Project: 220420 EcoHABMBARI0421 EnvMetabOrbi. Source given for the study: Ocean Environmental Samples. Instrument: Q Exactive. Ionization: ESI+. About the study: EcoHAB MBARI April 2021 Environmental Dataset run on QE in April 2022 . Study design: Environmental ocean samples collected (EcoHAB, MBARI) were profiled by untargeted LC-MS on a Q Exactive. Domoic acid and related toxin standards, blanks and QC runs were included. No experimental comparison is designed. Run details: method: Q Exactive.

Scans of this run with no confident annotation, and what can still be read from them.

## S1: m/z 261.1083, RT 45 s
{"peakList": {"83.049": [6, "C5H7O+"], "86.096": [10, "C5H12N+"], "93.070": [9, "C7H9+"], "121.065": [8, "C8H9O+"], "132.102": [6, "C6H14NO2+"], "139.076": [7, "C8H11O2+"], "163.075": 6, "173.093": [8, "C7H13N2O3+ (C3H4O3 lost)"], "198.076": [14, "C9H12NO4+ (CH5NO2 lost)"], "202.095": 17, "213.087": [7, "C9H13N2O4+ (CH4O2 lost)"], "216.086": [6, "C9H14NO5+ (CH3NO lost)"], "246.084": [15, "C9H14N2O6+•"], "261.108": [100, "precursor"]}}
Annotation: Ion formula probably C10H17N2O6+.
Ranked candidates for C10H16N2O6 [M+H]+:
  Oxypinnatanine, NC(CC(O)C(=O)NC1OCC=C1CO)C(=O)O: 14%
  something else: 86%

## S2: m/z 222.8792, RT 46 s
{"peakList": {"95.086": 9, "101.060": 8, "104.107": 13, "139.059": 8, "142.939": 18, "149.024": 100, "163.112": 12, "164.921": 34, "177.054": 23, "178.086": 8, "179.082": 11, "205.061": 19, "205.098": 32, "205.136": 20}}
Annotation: Formula: undetermined. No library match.

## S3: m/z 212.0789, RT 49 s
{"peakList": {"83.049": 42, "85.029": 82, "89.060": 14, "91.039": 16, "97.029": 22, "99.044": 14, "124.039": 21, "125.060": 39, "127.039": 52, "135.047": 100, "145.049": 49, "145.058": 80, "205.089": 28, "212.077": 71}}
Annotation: Low-mass fragments fit 91.039 C3H7O3+, 89.060 C4H9O2+, 83.049 C5H7O+. Formula: undetermined. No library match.

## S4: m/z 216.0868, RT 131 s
{"peakList": {"124.076": [17, "C7H10NO+ (C2H4O4 lost)"], "152.070": [7, "C8H10NO2+ (CH2O2 + H2O lost)"], "170.081": [57, "C8H12NO3+ (CH2O2 lost)"], "198.076": [100, "C9H12NO4+ (H2O lost)"]}}
Annotation: [M+H]+ of C9H13NO5; best candidate, uncertain: Succinyl-L-proline, O=C(O)CCC(=O)N1CCCC1C(=O)O.
Ranked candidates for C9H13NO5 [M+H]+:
  Succinyl-L-proline, O=C(O)CCC(=O)N1CCCC1C(=O)O: 56%
  something else: 44%

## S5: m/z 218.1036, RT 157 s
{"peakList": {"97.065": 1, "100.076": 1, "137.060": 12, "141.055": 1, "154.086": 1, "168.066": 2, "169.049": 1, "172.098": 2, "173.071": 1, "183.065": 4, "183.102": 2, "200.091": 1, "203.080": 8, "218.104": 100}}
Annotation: Mass differences fit H2O + NH3 to 183.065, CH2O2 to 172.098. Low-mass fragments fit 154.086 C8H12NO2+, 141.055 C7H9O3+, 100.076 C5H10NO+, 97.065 C6H9O+. Formula: undetermined. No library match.

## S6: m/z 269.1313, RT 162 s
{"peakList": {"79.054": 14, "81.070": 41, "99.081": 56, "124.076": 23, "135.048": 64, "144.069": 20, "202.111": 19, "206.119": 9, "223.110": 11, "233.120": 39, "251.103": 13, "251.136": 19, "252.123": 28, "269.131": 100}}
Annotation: Low-mass fragments fit 124.076 C7H10NO+, 99.081 C6H11O+, 81.070 C6H9+, 79.054 C6H7+. Formula: undetermined. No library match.

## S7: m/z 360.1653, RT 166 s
{"peakList": {"87.044": [39, "C4H7O2+"], "233.081": [39, "C13H13O4+"], "251.091": [25, "C13H15O5+"], "261.077": 31, "261.112": [42, "C15H17O4+ (CH9NO4 lost)"], "279.086": [62, "C14H15O6+ (C2H11NO2 lost)"], "279.123": [37, "C15H19O5+ (CH7NO3 lost)"], "289.107": [31, "C16H17O5+ (H9NO3 lost)"], "297.098": [50, "C14H17O7+ (C2H9NO lost)"], "307.081": 63, "307.118": [65, "C16H19O6+ (2 H2O + NH3 lost)"], "325.092": 100, "325.128": [60, "C16H21O7+ (H2O + NH3 lost)"], "343.103": 62}}
Annotation: Ion C16H26NO8+, likely [M+NH4]+ of C16H22O8; structure open.

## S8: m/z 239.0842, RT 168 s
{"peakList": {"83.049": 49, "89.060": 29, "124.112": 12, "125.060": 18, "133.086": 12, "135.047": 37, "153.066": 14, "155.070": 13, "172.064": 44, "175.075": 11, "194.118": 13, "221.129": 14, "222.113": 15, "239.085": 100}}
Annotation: Low-mass fragments fit 153.066 C7H9N2O2+, 125.060 C7H9O2+, 124.112 C8H14N+, 83.049 C5H7O+. Formula: undetermined. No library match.
